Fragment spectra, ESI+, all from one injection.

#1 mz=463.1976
149.0596 2 C9H9O2+
149.0968 1 C10H13O+
227.1308 1 C12H19O4+
233.0804 4
243.0872 1
347.1142 22 C16H20NaO7+
348.1180 5
461.2148 2
461.2658 2
463.1976 100 precursor
Likely formula C22H32O9 ([M+Na]+, ion C22H32NaO9+). A better scan would help confirm this. Observed at 5.3 min.

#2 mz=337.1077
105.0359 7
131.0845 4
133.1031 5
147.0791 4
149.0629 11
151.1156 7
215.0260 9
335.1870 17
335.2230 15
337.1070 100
Best ion formula, uncertain: C18H18NaO5+. A better scan would help confirm this. Observed at 5.4 min.

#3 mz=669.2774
169.1031 9 C13H13+
227.1437 17
337.1059 9
429.1916 9 C22H30NaO7+
489.2141 18 C24H34NaO9+
549.2339 34
550.2360 11
609.2567 56
610.2596 20
669.2768 100 precursor
Best ion formula, uncertain: C30H46NaO15+. Observed at 5.4 min.

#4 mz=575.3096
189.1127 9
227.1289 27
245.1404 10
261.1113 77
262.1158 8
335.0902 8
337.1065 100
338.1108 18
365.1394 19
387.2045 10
Best ion formula, uncertain: C28H47O12+. A better scan would help confirm this. Some main peaks are unassigned, so the spectrum may be mixed. Observed at 5.5 min.

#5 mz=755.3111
253.1595 11
313.1807 8
515.2256 7 C26H36NaO9+
575.2461 8 C28H40NaO11+
635.2678 19
636.2707 7
695.2898 42 C32H48NaO15+
696.2927 17
697.2954 5
755.3113 100 precursor
Best ion formula, uncertain: C34H52NaO17+. Observed at 5.5 min.

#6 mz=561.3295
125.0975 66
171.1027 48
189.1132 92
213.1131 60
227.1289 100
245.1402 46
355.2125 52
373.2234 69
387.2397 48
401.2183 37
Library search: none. Ranked ion formulas (unconfirmed): C28H49O11+ (93% of fragment height); C29H45N4O7+ (96% of fragment height). If right, neutral C28H48O11, [M+H]+. Assuming C28H49O11+: fragment formulas: 401.2183 C20H33O8+, 387.2397 C20H35O7+, 373.2234 C19H33O7+, 355.2125 C19H31O6+, 245.1402 C12H21O5+, 227.1289 C12H19O4+, 213.1131 C11H17O4+, 189.1132 C9H17O4+, 171.1027 C9H15O3+, 125.0975 C8H13O+. Observed at 5.5 min.

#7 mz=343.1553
95.0846 5 C7H11+
105.0335 90 C7H5O+
106.0374 5
109.1020 3
111.0800 3
119.0878 5
163.0760 100 C10H11O2+
164.0809 9
209.0610 19 C14H9O2+
341.2276 4
Tentatively Di(propylene glycol) dibenzoate, CC(COCC(C)OC(=O)c1ccccc1)OC(=O)c1ccccc1 (C20H22O5, [M+H]+). Likely class: Benzene and substituted derivatives. Observed at 5.6 min.
Structure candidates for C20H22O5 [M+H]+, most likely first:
  Di(propylene glycol) dibenzoate, CC(COCC(C)OC(=O)c1ccccc1)OC(=O)c1ccccc1 (0.59)
  2-(2-benzoyloxypropoxy)propyl benzoate, CC(COC(=O)c1ccccc1)OCC(C)OC(=O)c1ccccc1 (0.11)
  3-(3-benzoyloxypropoxy)propyl benzoate, O=C(OCCCOCCCOC(=O)c1ccccc1)c1ccccc1 (0.10)
  2-(1-benzoyloxypropan-2-yloxy)propyl benzoate, CC(COC(=O)c1ccccc1)OC(C)COC(=O)c1ccccc1 (0.09)
  none of these (0.11)

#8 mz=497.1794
129.0557 6 C6H9O3+
149.0603 4 C9H9O2+
233.0781 5 C11H14NaO4+
261.1107 32
262.1147 5
277.0693 12
375.1443 5
495.2522 4
495.2928 5
497.1784 100 precursor
Likely formula C25H30O9 ([M+Na]+, ion C25H30NaO9+). Likely class: Benzene and substituted derivatives. A better scan would help confirm this. Observed at 5.6 min.

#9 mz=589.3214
125.0963 36 C8H13O+
157.0865 22 C8H13O3+
171.1025 24 C9H15O3+
189.1126 49 C9H17O4+
213.1126 48 C11H17O4+
227.1283 100 C12H19O4+
383.2065 47 C20H31O7+
397.2219 27 C21H33O7+
401.2173 56 C20H33O8+
415.2328 32 C21H35O8+
Best ion formula, uncertain: C29H49O12+. Observed at 5.6 min.

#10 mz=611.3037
125.0971 3 C8H13O+
189.1139 2 C9H17O4+
197.0793 3
211.0947 6
227.1288 4 C12H19O4+
423.1989 19
424.2007 4
437.2147 11
609.3221 4
611.3036 100 precursor
Best ion formula, uncertain: C29H48NaO12+. Observed at 5.6 min.

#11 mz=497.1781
149.0605 2 C9H9O2+
157.0843 2 C6H14NaO3+
233.0781 11 C11H14NaO4+
234.0805 1
261.1092 7 C13H18NaO4+
305.1033 2
381.0953 11 C19H18NaO7+
382.0997 2
495.2487 1
497.1776 100 precursor
Likely formula C25H30O9 ([M+Na]+, ion C25H30NaO9+). Likely class: Benzene and substituted derivatives. Observed at 5.6 min.

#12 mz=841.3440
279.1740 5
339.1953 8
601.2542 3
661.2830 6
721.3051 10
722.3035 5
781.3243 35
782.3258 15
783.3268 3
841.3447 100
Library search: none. Formula: undetermined. Mass differences fit C2H4O2 to 781.3243, C6H12O6 to 661.2830. Observed at 5.7 min.

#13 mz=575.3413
125.0961 75 C8H13O+
171.1015 48 C9H15O3+
189.1120 81 C9H17O4+
227.1277 100 C12H19O4+
245.1382 34 C12H21O5+
261.1098 42 C15H17O4+
337.1050 57
369.2255 47 C20H33O6+
387.2363 66 C20H35O7+
415.2332 37 C21H35O8+
Best ion formula, uncertain: C29H51O11+. Observed at 5.7 min.

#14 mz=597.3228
125.0971 3 C8H13O+
171.1013 3
189.1125 3 C9H17O4+
211.0941 5 C9H16NaO4+
227.1265 6
409.2198 19
410.2243 4
437.2136 7 C21H34NaO8+
595.3417 16
597.3234 100 precursor
Best ion formula, uncertain: C29H50NaO11+. Observed at 5.7 min.

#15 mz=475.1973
105.0338 55 C7H5O+
149.0222 38 C8H5O3+
149.0600 86 C9H9O2+
163.0758 100 C10H11O2+
257.0971 27 C19H13O+
355.1701 47
361.1262 26 C19H21O7+
415.1874 44
473.2516 29
473.3054 25
Likely formula C25H30O9 ([M+H]+, ion C25H31O9+). Likely class: Benzene and substituted derivatives. Another ion of the same compound would help confirm this. Observed at 5.7 min.

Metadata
Sample origin: Homo sapiens
Mass spectrometer: maXis
Study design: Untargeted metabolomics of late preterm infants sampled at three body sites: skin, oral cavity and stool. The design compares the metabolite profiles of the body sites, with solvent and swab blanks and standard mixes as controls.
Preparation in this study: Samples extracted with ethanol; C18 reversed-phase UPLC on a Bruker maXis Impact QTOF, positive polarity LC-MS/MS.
Method: C18 RP-UPLC maXis Impact positive mode
Material: oral cavity swab
Clinical group: healthy late preterm infant
Accession: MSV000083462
